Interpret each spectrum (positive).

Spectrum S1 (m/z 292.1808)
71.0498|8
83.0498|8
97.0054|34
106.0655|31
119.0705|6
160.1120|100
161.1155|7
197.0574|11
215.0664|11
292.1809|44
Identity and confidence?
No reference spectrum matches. No confident formula. Low-mass fragments fit 160.1120 C11H14N+, 106.0655 C7H8N+, 71.0498 C4H7O+. Observed at 0.7 min.

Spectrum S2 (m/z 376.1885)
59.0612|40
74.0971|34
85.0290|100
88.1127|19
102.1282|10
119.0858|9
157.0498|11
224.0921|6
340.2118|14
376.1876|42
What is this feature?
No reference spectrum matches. No confident formula. Precursor loses HCl to 340.2118. Low-mass fragments fit 119.0858 C9H11+, 102.1282 C6H16N+, 88.1127 C5H14N+, 85.0290 C4H5O2+, 74.0971 C4H12N+, 59.0612 C2H7N2+. Observed at 0.7 min.

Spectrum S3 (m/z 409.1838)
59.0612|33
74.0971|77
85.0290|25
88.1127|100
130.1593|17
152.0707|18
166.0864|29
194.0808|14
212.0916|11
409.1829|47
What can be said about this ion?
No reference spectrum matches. No confident formula. Low-mass fragments fit 130.1593 C8H20N+, 88.1127 C5H14N+, 85.0290 C4H5O2+, 74.0971 C4H12N+, 59.0612 C2H7N2+. Observed at 0.7 min.

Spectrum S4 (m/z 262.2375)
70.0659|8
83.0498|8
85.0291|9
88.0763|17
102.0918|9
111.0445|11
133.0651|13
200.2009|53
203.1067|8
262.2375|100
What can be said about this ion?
Tentative composition C14H32NO3+. Observed at 0.8 min.
Fragment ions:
- 70.0659 C4H8N+
- 83.0498 C5H7O+
- 85.0291 C4H5O2+
- 88.0763 C4H10NO+
- 102.0918 C5H12NO+
- 200.2009 C12H26NO+
- 262.2375 C14H32NO3+ precursor

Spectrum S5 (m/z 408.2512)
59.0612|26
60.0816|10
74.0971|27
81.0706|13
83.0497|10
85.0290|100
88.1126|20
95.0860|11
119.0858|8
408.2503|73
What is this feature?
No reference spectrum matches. Candidate ion formulas, none certain: C26H34NO3+ (85% of fragment height). Low-mass fragments fit 119.0858 C9H11+, 95.0860 C7H11+, 88.1126 C5H14N+, 85.0290 C4H5O2+, 81.0706 C6H9+, 74.0971 C4H12N+, 60.0816 C3H10N+, 59.0612 C2H7N2+. Possible markers: 85.0290 (the acylcarnitine marker). Observed at 0.8 min.

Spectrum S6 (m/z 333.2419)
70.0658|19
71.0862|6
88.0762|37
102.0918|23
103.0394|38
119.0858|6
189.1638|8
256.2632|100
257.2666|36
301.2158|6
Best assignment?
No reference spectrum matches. No confident formula. Low-mass fragments fit 119.0858 C9H11+, 103.0394 C4H7O3+, 88.0762 C4H10NO+, 71.0862 C5H11+, 70.0658 C4H8N+. Possible markers: 70.0658 (proline immonium). Observed at 1.0 min.

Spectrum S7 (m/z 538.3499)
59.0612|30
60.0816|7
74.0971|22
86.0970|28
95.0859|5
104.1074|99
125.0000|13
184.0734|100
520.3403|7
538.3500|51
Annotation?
Likely the lipid LPC 18:1;O (C26H52NO8P, [M+H]+). Observed at 1.1 min.
Fragment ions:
- 60.0816 C3H10N+
- 74.0971 C4H12N+
- 86.0970 C5H12N+
- 95.0859 C7H11+
- 104.1074 C5H14NO+
- 125.0000 C2H6O4P+
- 520.3403 C26H51NO7P+
- 538.3500 C26H53NO8P+ precursor

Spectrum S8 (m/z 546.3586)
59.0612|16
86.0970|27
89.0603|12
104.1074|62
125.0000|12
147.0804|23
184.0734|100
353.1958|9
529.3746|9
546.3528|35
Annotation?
A weak lead: LPC 20:3, C28H52NO7P, [M+H]+. Observed at 1.4 min.
Fragment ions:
- 86.0970 C5H12N+
- 104.1074 C5H14NO+
- 125.0000 C2H6O4P+
- 147.0804 C10H11O+
- 546.3528 C28H53NO7P+ precursor

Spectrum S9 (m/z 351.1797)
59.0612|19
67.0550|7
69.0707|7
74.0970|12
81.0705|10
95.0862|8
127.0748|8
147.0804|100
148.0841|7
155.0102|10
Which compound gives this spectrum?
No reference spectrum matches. No confident formula. Low-mass fragments fit 95.0862 C7H11+, 81.0705 C6H9+, 74.0970 C4H12N+, 69.0707 C5H9+, 67.0550 C5H7+, 59.0612 C2H7N2+. Observed at 1.5 min.

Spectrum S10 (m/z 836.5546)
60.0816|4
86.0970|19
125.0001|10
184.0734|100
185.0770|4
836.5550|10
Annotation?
Tentative composition C50H79NO7P+. This ion alone may not settle the call. Observed at 4.7 min.
Fragment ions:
- 86.0970 C5H12N+
- 125.0001 C2H6O4P+
- 836.5550 C50H79NO7P+ precursor

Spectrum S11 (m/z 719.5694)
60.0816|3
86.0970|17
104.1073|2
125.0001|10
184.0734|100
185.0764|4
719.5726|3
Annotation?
Ion C39H80N2O7P+, likely [M+H]+ of C39H79N2O7P; structure open. Observed at 5.0 min.
Fragment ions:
- 86.0970 C5H12N+
- 125.0001 C2H6O4P+
- 719.5726 C39H80N2O7P+ precursor

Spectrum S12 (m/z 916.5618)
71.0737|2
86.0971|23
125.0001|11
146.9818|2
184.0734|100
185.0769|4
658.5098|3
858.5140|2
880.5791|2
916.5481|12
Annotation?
Tentative composition C49H84NNaO11P+. This ion alone may not settle the call. Observed at 5.4 min.
Fragment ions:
- 86.0971 C5H12N+

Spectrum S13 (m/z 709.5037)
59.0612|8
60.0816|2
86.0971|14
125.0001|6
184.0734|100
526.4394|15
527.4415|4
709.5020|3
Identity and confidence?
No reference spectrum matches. No confident formula. Low-mass fragments fit 86.0971 C5H12N+, 59.0612 C2H7N2+. Observed at 6.0 min.

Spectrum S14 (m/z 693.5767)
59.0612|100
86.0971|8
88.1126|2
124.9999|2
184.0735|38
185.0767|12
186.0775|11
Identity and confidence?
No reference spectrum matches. No confident formula. Low-mass fragments fit 86.0971 C5H12N+, 59.0612 C2H7N2+. Observed at 6.2 min.

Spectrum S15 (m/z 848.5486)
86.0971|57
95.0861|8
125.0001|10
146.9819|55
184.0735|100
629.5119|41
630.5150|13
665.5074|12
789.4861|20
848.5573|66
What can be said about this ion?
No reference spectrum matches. No confident formula. Low-mass fragments fit 95.0861 C7H11+, 86.0971 C5H12N+. Observed at 6.6 min.

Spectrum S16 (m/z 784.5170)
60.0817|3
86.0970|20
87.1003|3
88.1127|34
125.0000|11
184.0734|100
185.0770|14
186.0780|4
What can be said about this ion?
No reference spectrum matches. No confident formula. Low-mass fragments fit 88.1127 C5H14N+, 86.0970 C5H12N+. Observed at 7.4 min.

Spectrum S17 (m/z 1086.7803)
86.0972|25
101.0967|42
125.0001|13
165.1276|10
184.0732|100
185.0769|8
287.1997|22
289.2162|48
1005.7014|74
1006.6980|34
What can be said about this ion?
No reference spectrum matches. No confident formula. Low-mass fragments fit 86.0972 C5H12N+. Observed at 7.5 min.

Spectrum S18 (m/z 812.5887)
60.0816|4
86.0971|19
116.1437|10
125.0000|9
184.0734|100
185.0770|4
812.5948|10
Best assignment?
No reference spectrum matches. No confident formula. Low-mass fragments fit 116.1437 C7H18N+, 86.0971 C5H12N+. Observed at 7.5 min.

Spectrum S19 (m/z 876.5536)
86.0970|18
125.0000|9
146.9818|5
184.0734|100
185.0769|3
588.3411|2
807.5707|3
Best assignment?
Tentative composition C43H84NNaO13P+. This ion alone may not settle the call. Observed at 7.6 min.
Fragment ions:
- 86.0970 C5H12N+
- 146.9818 C2H5NaO4P+

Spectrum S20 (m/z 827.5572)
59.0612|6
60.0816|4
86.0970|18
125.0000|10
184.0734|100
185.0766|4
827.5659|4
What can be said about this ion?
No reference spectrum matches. No confident formula. Low-mass fragments fit 86.0970 C5H12N+, 59.0612 C2H7N2+. Observed at 7.7 min.

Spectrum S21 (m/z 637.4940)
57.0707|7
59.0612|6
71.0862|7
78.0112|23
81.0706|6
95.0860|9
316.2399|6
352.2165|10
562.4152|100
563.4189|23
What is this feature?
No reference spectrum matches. Candidate ion formulas, none certain: C40H65N2O4+ (96% of fragment height). Low-mass fragments fit 95.0860 C7H11+, 81.0706 C6H9+, 71.0862 C5H11+, 59.0612 C2H7N2+, 57.0707 C4H9+. Observed at 8.2 min.

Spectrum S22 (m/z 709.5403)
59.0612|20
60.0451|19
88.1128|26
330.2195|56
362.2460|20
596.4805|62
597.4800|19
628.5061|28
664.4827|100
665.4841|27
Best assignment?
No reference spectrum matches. No confident formula. Precursor loses C2H7N to 664.4827. Low-mass fragments fit 88.1128 C5H14N+, 60.0451 C2H6NO+, 59.0612 C2H7N2+. Observed at 8.2 min.

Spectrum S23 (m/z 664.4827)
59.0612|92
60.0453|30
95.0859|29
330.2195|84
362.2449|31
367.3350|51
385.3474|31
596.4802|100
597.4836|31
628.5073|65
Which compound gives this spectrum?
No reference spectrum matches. No confident formula. Precursor loses HCl to 628.5073. Low-mass fragments fit 95.0859 C7H11+, 60.0453 C2H6NO+, 59.0612 C2H7N2+. Observed at 8.3 min.

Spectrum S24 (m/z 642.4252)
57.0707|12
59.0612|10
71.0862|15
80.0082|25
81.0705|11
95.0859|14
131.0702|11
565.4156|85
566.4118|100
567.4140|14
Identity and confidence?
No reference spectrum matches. No confident formula. Low-mass fragments fit 95.0859 C7H11+, 81.0705 C6H9+, 71.0862 C5H11+, 59.0612 C2H7N2+, 57.0707 C4H9+. Observed at 8.3 min.

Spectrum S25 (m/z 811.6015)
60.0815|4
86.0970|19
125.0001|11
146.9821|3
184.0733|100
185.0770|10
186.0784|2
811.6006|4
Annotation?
Likely the lipid PC 38:4 (C46H84NO8P, [M+H]+). The selected precursor is its M+1 isotope peak. Observed at 9.0 min.

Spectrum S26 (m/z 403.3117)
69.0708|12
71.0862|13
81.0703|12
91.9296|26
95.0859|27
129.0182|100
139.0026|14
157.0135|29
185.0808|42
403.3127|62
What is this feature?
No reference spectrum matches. No confident formula. Low-mass fragments fit 95.0859 C7H11+, 81.0703 C6H9+, 71.0862 C5H11+, 69.0708 C5H9+. Observed at 9.1 min.

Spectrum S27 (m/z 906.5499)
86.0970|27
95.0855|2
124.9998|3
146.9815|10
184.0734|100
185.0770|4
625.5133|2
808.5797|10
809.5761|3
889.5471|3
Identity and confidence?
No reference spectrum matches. No confident formula. Precursor loses H3PO4 to 808.5797. Low-mass fragments fit 86.0970 C5H12N+. Observed at 9.1 min.

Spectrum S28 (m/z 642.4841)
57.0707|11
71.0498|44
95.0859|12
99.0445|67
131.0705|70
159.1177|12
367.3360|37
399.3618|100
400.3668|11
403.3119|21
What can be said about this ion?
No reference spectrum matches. No confident formula. Low-mass fragments fit 159.1177 C12H15+, 95.0859 C7H11+, 71.0498 C4H7O+, 57.0707 C4H9+. Observed at 9.2 min.

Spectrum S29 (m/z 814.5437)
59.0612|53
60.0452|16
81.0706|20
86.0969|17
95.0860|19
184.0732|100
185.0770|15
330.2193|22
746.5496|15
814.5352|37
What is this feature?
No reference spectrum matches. No confident formula. Low-mass fragments fit 95.0860 C7H11+, 86.0969 C5H12N+, 81.0706 C6H9+, 60.0452 C2H6NO+, 59.0612 C2H7N2+. Observed at 9.3 min.

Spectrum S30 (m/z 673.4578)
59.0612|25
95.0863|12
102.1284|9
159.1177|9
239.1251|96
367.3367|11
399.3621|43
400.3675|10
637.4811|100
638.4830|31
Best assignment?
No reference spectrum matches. No confident formula. Precursor loses HCl to 637.4811. Low-mass fragments fit 159.1177 C12H15+, 102.1284 C6H16N+, 95.0863 C7H11+, 59.0612 C2H7N2+. Observed at 9.6 min.

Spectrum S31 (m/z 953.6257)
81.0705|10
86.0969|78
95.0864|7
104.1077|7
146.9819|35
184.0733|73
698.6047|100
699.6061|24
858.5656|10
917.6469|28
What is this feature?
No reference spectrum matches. No confident formula. Low-mass fragments fit 104.1077 C5H14NO+, 95.0864 C7H11+, 86.0969 C5H12N+, 81.0705 C6H9+. Observed at 9.8 min.

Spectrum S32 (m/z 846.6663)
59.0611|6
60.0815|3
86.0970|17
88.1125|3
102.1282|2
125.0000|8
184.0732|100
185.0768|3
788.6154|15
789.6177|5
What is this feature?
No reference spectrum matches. No confident formula. Low-mass fragments fit 86.0970 C5H12N+, 59.0611 C2H7N2+. Observed at 10.3 min.

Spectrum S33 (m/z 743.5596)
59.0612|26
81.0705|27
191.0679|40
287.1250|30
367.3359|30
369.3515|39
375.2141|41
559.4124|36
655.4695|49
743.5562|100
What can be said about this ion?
Tentative composition C47H76NaO5+. Observed at 10.6 min.
Fragment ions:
- 81.0705 C6H9+
- 191.0679 C9H12NaO3+
- 287.1250 C15H20NaO4+
- 655.4695 C42H64NaO4+
- 743.5562 C47H76NaO5+ precursor

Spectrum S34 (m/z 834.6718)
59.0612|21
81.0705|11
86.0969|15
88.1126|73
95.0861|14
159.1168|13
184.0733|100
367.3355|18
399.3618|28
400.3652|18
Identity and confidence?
Likely the lipid PC O-42:4 (C50H94NO7P, [M+H-H2O]+). Observed at 11.2 min.
Fragment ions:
- 81.0705 C6H9+
- 86.0969 C5H12N+
- 88.1126 C5H14N+
- 95.0861 C7H11+
- 159.1168 C12H15+
- 367.3355 C27H43+
- 399.3618 C28H47O+

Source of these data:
Species: Homo sapiens
Study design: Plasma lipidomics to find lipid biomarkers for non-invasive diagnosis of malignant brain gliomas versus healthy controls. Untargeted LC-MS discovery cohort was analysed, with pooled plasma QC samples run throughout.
Extract: chloroform/methanol (2:1)
Material: plasma
Study: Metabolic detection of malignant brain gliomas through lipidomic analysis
